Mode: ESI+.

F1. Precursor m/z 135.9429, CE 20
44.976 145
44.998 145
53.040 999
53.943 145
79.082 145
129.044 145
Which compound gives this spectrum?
Likely inorganic or metal-containing ion. A better scan would help confirm this. Observed at 28.1 min.

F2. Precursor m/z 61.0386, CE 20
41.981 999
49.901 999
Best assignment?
Best ion formula, uncertain: CH5N2O+. A better scan would help confirm this. Some main peaks are unassigned, so the spectrum may be mixed. Observed at 28.1 min.

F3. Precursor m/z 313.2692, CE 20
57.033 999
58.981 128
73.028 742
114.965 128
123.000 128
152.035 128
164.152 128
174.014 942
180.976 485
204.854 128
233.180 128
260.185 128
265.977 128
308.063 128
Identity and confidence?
Best ion formula, uncertain: C19H37O3+. A better scan would help confirm this. Some main peaks are unassigned, so the spectrum may be mixed. Observed at 28.1 min.

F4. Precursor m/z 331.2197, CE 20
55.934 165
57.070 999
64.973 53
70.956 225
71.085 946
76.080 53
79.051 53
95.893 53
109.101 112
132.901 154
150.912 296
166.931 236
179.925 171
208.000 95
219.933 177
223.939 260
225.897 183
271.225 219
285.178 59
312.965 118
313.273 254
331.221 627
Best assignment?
Best ion formula, uncertain: C16H31N2O5+. This spectrum alone may not be enough to confirm it. Observed at 28.1 min.

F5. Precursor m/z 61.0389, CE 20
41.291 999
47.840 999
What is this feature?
Best ion formula, uncertain: CH5N2O+. A better scan would help confirm this. Some main peaks are unassigned, so the spectrum may be mixed. Observed at 28.2 min.

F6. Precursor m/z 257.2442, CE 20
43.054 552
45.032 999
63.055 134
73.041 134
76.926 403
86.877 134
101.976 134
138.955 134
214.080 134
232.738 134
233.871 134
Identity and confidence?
Best ion formula, uncertain: C16H33O2+. A better scan would help confirm this. Observed at 28.1 min.

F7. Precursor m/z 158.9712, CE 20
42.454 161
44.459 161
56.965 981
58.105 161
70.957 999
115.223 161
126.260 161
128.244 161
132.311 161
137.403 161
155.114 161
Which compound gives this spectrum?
Likely inorganic or metal-containing ion. A better scan would help confirm this. Observed at 28.1 min.

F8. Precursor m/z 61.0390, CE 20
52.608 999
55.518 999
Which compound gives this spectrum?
Best ion formula, uncertain: CH5N2O+. A better scan would help confirm this. Some main peaks are unassigned, so the spectrum may be mixed. Observed at 28.2 min.

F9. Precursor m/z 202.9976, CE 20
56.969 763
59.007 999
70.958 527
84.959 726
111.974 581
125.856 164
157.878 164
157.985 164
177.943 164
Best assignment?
Likely inorganic or metal-containing ion. Observed at 28.2 min.

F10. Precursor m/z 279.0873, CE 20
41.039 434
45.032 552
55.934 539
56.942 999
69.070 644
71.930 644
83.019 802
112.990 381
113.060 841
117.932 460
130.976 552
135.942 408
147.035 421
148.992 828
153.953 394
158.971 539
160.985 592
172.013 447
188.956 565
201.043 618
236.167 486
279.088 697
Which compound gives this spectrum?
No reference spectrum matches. Formula: undetermined. Precursor loses C6H6 to 201.043. Small ions: 69.070 C5H9+, 45.032 C2H5O+, 41.039 C3H5+. Observed at 28.0 min.

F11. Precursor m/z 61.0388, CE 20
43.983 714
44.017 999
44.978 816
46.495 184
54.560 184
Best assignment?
Best ion formula, uncertain: CH5N2O+. Some main peaks are unassigned, so the spectrum may be mixed. Observed at 28.0 min.

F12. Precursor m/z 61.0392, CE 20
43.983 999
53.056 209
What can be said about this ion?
Best ion formula, uncertain: CH5N2O+. A better scan would help confirm this. Some main peaks are unassigned, so the spectrum may be mixed. Observed at 28.2 min.

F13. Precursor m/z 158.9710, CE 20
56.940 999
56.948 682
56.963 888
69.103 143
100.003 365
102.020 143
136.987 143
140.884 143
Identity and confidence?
Likely inorganic or metal-containing ion. Observed at 28.1 min.

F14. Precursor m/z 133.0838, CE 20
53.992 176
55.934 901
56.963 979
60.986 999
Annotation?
Best ion formula, uncertain: C6H13O3+. A better scan would help confirm this. Some main peaks are unassigned, so the spectrum may be mixed. Observed at 28.1 min.

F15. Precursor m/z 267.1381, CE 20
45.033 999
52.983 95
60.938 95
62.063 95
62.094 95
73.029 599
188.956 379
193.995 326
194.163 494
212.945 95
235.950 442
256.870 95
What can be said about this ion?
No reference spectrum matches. Formula: undetermined. Small ions: 73.029 C3H5O2+, 45.033 C2H5O+. Observed at 28.0 min.

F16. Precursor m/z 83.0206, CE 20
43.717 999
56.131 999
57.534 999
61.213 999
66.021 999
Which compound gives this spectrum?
Ion formula CH4N2NaO+; adduct and structure open. This ion alone may not settle the call. Some main peaks are unassigned, so the spectrum may be mixed. Observed at 28.0 min.

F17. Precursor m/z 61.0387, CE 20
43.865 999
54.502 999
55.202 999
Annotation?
Ion formula CH5N2O+; adduct and structure open. A better scan would help confirm this. Some main peaks are unassigned, so the spectrum may be mixed. Observed at 28.1 min.

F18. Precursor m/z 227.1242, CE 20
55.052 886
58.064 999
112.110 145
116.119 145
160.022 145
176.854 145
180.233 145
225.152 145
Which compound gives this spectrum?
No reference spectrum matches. Formula: undetermined. Small ions: 116.119 C5H14N3+, 58.064 C3H8N+. Observed at 28.0 min.

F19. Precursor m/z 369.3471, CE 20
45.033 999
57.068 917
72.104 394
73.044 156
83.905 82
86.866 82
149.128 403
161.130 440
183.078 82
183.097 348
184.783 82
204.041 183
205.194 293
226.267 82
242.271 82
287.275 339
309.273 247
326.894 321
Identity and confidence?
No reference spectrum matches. Formula: undetermined. Small ions: 57.068 C4H9+, 45.033 C2H5O+. Observed at 28.2 min.

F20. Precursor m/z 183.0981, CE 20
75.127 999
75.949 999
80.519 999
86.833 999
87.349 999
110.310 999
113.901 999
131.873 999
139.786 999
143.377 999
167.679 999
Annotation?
Best ion formula, uncertain: C10H15O3+. A better scan would help confirm this. Some main peaks are unassigned, so the spectrum may be mixed. Observed at 28.0 min.

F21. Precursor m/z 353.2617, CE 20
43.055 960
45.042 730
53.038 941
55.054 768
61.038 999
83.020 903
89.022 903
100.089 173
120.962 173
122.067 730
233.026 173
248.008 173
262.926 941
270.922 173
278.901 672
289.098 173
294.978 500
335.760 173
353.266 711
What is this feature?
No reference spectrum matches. Formula: undetermined. Small ions: 89.022 C3H5O3+, 55.054 C4H7+, 43.055 C3H7+. Observed at 28.2 min.

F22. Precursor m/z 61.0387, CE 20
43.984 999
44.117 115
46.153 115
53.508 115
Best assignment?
Best ion formula, uncertain: CH5N2O+. A better scan would help confirm this. Some main peaks are unassigned, so the spectrum may be mixed. Observed at 28.2 min.

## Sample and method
Source: Homo sapiens
Acquired on: Bruker TIMS tof MS
Extract: FASP filtrate
Material: urine
Sample metadata: factor: Metabolite peak Area; sample source: Urine; chromatography: Reversed phase; Bruker Intensity Solo 1.8 C18-2 (2.1 × 100 mm 1.8 μm 90 Å)
Title: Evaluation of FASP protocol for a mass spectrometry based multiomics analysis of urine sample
